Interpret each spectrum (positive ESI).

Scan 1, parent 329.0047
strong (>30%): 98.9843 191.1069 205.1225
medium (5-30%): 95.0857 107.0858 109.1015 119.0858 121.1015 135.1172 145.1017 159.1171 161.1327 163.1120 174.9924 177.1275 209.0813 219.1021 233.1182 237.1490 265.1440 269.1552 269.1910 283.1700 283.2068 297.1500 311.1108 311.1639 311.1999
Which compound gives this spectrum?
The ion is C10H14KN2O4S2+. This scan alone may not settle the call. RT 1055 s.

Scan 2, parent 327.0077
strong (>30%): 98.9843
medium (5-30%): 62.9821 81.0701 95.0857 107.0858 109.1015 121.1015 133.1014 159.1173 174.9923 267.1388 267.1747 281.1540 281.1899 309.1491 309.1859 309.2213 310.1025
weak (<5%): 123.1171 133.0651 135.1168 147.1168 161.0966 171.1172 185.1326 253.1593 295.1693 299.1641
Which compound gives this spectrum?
C9H19Cl3O4P+; most likely C9H18Cl3O4P as [M+H]+. No structure assigned. Class: Organic phosphoric acids and derivatives. RT 1055 s.
Candidates for C9H18Cl3O4P [M+H]+, with the chance of each: 10% Tris(1-chloro-2-propyl)phosphate, CC(CCl)OP(=O)(OC(C)CCl)OC(C)CCl | 8% Tris(2-chloropropyl) phosphate, CC(Cl)COP(=O)(OCC(C)Cl)OCC(C)Cl | 82% none of these

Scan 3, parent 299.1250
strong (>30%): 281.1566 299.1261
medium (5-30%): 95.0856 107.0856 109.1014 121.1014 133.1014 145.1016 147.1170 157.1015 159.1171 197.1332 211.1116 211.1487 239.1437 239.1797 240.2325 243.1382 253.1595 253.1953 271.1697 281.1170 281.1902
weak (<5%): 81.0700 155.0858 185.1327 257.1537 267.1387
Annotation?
The ion is C16H20NaO4+. This ion alone may not settle the call. RT 1056 s.

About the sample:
Mass spectrometer: Q Exactive HF
Preparation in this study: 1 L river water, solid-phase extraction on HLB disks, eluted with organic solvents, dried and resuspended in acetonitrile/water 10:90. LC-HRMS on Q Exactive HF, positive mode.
Material: river surface water
Setting: river, Luxembourg monitoring
Extract: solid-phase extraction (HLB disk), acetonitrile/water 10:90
Method: LC-HRMS Q Exactive HF, positive mode
Data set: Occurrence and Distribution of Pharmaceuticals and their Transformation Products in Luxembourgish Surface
